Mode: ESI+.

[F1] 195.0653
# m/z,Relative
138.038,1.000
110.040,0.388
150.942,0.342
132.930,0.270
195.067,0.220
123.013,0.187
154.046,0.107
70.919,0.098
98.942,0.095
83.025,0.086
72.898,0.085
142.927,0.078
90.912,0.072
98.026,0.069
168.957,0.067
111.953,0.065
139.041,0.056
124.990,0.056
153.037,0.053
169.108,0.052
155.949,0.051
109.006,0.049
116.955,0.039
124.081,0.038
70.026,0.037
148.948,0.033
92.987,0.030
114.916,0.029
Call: No confident formula. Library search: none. Elutes at 0.0 min.

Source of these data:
Source: Paenibacillus
Mass spectrometer: impact HD
Medium: BHI
Material: bacterial culture extract
Time: 48 h
Study: Paenibacillus spp with coffee extracts Pilot 1
Keywords: Paenibacillus, Coffee
